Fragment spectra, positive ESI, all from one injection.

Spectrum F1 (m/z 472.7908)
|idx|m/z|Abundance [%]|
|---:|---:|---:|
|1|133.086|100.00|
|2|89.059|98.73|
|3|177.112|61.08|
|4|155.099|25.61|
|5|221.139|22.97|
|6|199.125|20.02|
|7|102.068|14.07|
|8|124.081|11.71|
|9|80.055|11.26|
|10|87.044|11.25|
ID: Low-mass fragments fit 89.059 C4H9O2+, 87.044 C4H7O2+. Elutes at 3.4 min.

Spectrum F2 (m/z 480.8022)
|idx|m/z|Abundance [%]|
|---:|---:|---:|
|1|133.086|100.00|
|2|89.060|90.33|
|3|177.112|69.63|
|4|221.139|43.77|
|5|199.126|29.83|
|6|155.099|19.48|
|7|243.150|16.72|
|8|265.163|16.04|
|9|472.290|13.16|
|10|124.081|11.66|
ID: Low-mass fragments fit 89.060 C4H9O2+. Elutes at 3.4 min.

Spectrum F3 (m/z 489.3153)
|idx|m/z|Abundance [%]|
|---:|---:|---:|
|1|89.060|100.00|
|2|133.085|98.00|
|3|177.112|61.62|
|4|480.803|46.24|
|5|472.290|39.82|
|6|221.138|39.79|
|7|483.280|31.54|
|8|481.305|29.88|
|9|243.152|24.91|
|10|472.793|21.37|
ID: Low-mass fragments fit 89.060 C4H9O2+. Elutes at 3.4 min.

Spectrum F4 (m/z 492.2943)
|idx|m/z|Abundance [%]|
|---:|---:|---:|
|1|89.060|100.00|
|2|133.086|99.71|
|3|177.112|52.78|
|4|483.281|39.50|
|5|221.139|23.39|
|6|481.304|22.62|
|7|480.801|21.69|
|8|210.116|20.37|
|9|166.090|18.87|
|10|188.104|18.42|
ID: Tentative composition C27H42NO7+. A better scan would help confirm this. Elutes at 3.4 min.

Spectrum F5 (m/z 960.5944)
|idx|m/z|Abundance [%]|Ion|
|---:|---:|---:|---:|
|1|960.596|100.00|C42H90NO22+ (precursor)|
|2|133.086|39.23||
|3|89.059|30.98|C4H9O2+|
|4|177.110|13.66||
|5|943.568|7.87|C42H87O22+|
|6|175.094|5.39||
|7|87.043|4.74||
|8|131.070|4.61|C6H11O3+|
|9|134.089|4.39||
|10|113.061|3.44||
ID: [M+NH4]+ of C42H86O22, probably OCCOCCOCCOCCOCCOCCOCCOCCOCCOCCOCCOCCOCCOCCOCCOCCOCCOCCOCCOCCOCCO. Elutes at 3.4 min.
Ranked candidates for C42H86O22 [M+NH4]+: OCCOCCOCCOCCOCCOCCOCCOCCOCCOCCOCCOCCOCCOCCOCCOCCOCCOCCOCCOCCOCCO, p=71% | something else, p=29%

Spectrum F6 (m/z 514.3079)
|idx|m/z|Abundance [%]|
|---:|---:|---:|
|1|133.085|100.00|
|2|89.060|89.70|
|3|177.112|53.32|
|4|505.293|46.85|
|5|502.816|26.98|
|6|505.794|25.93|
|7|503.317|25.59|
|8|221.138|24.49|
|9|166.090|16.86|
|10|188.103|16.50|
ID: Low-mass fragments fit 89.060 C4H9O2+. Elutes at 3.4 min.

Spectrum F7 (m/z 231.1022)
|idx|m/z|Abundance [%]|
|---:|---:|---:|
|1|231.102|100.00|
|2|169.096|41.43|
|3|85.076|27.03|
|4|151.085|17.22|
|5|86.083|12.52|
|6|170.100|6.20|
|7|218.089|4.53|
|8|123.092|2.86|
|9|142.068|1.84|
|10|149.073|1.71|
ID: Tentative composition C14H15O3+. A better scan would help confirm this. Elutes at 3.4 min.

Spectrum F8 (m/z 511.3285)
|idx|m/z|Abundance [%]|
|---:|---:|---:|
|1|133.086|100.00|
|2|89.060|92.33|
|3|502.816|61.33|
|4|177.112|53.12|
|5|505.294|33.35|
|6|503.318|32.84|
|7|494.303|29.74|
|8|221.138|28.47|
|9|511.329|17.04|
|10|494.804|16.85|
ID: Tentative composition C28H47O8+. A better scan would help confirm this. Elutes at 3.4 min.

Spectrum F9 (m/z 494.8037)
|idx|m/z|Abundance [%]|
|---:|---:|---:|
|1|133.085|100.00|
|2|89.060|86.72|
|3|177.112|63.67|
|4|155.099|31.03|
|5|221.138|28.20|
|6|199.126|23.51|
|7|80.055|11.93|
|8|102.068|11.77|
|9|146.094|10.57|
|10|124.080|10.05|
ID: Low-mass fragments fit 89.060 C4H9O2+. Elutes at 3.4 min.

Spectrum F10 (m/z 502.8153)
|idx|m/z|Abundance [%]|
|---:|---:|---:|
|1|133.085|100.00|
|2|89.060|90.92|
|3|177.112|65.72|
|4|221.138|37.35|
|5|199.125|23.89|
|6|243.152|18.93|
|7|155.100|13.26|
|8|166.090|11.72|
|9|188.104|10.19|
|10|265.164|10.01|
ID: Low-mass fragments fit 89.060 C4H9O2+. Elutes at 3.4 min.

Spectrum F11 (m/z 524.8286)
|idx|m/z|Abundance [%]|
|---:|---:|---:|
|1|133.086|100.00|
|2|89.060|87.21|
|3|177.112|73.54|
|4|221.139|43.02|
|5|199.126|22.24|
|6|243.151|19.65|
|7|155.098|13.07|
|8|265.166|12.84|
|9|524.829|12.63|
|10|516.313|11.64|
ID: Low-mass fragments fit 89.060 C4H9O2+. Elutes at 3.5 min.

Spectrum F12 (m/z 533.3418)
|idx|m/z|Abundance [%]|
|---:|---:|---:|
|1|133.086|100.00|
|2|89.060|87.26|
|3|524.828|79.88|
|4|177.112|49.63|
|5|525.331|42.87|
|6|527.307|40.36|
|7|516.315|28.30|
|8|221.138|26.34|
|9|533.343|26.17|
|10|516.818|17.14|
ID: Losses from the precursor: NH3 to 516.315. Low-mass fragments fit 89.060 C4H9O2+. Elutes at 3.5 min.

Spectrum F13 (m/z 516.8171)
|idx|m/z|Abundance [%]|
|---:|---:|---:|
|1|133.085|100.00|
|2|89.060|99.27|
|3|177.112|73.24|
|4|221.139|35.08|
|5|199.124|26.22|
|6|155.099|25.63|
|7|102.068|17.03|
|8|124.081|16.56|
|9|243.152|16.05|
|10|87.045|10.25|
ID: Low-mass fragments fit 89.060 C4H9O2+. Elutes at 3.5 min.

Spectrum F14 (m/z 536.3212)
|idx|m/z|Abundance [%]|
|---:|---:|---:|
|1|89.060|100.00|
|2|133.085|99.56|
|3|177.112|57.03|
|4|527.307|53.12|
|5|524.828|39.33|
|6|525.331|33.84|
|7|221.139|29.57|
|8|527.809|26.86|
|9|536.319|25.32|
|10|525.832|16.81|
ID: Low-mass fragments fit 89.060 C4H9O2+. Elutes at 3.5 min.

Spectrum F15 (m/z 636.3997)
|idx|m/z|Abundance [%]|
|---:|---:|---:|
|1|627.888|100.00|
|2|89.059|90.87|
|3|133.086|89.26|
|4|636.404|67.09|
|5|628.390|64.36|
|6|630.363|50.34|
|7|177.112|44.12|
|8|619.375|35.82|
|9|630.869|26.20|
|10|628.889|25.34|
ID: Low-mass fragments fit 89.059 C4H9O2+. Elutes at 3.5 min.

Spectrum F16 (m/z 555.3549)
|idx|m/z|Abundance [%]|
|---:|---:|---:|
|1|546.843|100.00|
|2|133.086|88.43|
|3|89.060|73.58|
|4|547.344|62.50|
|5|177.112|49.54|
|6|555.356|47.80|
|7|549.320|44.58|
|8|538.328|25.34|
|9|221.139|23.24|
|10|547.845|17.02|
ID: Tentative composition C30H51O9+. A better scan would help confirm this. Elutes at 3.5 min.

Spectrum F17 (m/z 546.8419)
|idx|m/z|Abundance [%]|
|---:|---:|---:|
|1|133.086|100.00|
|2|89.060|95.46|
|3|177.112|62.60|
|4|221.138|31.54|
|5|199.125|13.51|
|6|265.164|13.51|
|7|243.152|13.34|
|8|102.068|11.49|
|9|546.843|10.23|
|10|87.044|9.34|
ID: Low-mass fragments fit 89.060 C4H9O2+, 87.044 C4H7O2+. Elutes at 3.5 min.

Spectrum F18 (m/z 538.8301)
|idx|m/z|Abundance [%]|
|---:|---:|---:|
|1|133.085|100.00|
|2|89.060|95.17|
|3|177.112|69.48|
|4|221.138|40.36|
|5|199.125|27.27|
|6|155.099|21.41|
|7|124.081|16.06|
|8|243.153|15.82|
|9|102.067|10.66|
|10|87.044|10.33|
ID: Low-mass fragments fit 89.060 C4H9O2+, 87.044 C4H7O2+. Elutes at 3.5 min.

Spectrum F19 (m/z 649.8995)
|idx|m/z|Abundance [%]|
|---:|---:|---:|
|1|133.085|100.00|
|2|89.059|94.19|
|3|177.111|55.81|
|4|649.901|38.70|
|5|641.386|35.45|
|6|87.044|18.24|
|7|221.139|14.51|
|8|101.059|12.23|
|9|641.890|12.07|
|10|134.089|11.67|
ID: Low-mass fragments fit 101.059 C5H9O2+, 89.059 C4H9O2+, 87.044 C4H7O2+. Elutes at 3.5 min.

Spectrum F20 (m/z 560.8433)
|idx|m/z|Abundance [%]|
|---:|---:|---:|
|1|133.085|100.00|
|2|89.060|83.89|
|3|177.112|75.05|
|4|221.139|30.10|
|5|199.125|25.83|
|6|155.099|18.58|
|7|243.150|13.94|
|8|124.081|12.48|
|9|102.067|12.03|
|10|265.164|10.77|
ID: Low-mass fragments fit 89.060 C4H9O2+. Elutes at 3.5 min.

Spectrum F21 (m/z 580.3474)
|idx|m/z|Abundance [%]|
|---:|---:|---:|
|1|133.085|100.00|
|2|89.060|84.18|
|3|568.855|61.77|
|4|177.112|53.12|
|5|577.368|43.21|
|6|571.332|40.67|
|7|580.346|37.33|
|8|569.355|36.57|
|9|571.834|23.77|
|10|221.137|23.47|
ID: Low-mass fragments fit 89.060 C4H9O2+. Elutes at 3.5 min.

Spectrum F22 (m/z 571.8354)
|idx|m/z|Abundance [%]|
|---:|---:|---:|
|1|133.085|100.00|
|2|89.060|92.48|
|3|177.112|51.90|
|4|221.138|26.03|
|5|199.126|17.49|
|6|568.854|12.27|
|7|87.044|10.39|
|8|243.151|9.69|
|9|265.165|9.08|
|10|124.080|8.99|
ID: Low-mass fragments fit 89.060 C4H9O2+, 87.044 C4H7O2+. Elutes at 3.5 min.

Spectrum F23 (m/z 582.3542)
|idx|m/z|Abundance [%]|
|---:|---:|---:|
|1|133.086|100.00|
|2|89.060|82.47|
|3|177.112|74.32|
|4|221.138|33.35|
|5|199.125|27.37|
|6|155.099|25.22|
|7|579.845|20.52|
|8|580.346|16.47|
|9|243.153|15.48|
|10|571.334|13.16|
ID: Low-mass fragments fit 89.060 C4H9O2+. Elutes at 3.5 min.

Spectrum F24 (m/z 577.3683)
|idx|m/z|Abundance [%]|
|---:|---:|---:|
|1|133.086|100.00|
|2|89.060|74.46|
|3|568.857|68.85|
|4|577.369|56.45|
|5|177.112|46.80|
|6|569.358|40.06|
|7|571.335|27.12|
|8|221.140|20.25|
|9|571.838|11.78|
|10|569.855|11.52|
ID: Low-mass fragments fit 89.060 C4H9O2+. Elutes at 3.5 min.

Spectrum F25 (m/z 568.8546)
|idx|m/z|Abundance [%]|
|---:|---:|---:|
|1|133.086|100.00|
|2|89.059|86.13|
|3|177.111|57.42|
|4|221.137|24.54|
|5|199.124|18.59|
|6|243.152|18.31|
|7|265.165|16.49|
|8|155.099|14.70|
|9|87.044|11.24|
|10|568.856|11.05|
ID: Low-mass fragments fit 89.059 C4H9O2+, 87.044 C4H7O2+. Elutes at 3.5 min.

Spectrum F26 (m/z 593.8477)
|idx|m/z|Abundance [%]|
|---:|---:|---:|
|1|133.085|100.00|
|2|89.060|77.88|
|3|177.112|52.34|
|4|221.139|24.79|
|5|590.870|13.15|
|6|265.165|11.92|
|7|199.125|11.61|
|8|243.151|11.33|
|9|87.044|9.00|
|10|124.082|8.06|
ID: Low-mass fragments fit 89.060 C4H9O2+, 87.044 C4H7O2+. Elutes at 3.6 min.

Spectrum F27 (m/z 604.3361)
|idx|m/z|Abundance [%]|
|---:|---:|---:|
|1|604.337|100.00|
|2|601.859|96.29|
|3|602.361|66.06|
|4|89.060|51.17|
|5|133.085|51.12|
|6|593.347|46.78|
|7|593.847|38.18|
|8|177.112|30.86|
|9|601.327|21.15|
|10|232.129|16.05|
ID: Low-mass fragments fit 89.060 C4H9O2+. Elutes at 3.6 min.

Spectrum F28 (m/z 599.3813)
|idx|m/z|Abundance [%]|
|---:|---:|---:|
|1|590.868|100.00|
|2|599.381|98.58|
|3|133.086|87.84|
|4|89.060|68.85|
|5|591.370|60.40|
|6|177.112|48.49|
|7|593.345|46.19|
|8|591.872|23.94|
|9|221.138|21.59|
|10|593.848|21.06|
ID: Low-mass fragments fit 89.060 C4H9O2+. Elutes at 3.6 min.

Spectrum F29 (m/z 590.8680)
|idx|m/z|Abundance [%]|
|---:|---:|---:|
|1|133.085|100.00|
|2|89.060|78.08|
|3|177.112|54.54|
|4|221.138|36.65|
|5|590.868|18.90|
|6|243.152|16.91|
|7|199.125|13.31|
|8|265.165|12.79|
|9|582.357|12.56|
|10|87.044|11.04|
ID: Low-mass fragments fit 89.060 C4H9O2+, 87.044 C4H7O2+. Elutes at 3.6 min.

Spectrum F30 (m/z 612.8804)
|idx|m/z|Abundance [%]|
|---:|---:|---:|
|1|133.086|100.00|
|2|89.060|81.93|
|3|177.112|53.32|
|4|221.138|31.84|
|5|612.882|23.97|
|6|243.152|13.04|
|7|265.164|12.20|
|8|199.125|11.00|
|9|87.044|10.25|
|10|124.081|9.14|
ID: Low-mass fragments fit 89.060 C4H9O2+, 87.044 C4H7O2+. Elutes at 3.6 min.

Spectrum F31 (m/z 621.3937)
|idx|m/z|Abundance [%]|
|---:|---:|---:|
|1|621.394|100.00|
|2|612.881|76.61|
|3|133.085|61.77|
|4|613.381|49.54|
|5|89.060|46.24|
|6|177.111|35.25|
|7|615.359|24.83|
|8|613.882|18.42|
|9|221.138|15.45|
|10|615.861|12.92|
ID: Tentative composition C30H57N2O11+. This ion alone may not settle the call. Elutes at 3.6 min.

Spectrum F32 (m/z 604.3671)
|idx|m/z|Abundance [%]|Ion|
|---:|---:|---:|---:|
|1|133.085|100.00||
|2|89.059|75.88|C4H9O2+|
|3|177.112|70.75||
|4|221.138|35.64|C10H21O5+|
|5|199.125|22.35||
|6|155.099|20.85||
|7|265.164|15.69|C12H25O6+|
|8|243.151|15.50||
|9|602.361|13.20||
|10|601.858|12.82||
ID: Tentative composition C30H54NO11+. A better scan would help confirm this. Elutes at 3.6 min.

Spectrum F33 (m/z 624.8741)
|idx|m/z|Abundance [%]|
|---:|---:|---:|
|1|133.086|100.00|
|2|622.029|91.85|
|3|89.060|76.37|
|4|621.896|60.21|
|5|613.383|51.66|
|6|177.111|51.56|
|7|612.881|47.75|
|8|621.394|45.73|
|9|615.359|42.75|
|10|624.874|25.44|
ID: Low-mass fragments fit 89.060 C4H9O2+. Elutes at 3.6 min.

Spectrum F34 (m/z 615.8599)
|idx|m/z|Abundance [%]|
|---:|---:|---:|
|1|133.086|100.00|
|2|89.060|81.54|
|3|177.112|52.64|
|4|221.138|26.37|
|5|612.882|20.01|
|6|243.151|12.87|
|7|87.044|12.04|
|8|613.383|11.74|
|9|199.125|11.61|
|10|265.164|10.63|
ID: Low-mass fragments fit 89.060 C4H9O2+, 87.044 C4H7O2+. Elutes at 3.6 min.

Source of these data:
Source: Homo sapiens
MS platform: maXis impact HD
Preparation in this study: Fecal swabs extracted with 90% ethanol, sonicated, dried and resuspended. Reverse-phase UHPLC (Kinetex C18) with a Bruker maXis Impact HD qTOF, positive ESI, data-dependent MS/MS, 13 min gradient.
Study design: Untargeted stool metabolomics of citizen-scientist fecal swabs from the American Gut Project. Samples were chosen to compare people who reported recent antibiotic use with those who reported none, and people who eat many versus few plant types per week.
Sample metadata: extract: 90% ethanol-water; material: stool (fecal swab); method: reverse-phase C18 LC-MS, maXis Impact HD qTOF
Dataset: American Gut Phase 1 - Metabolomics
Tags: human, stool, fecal, metabolome
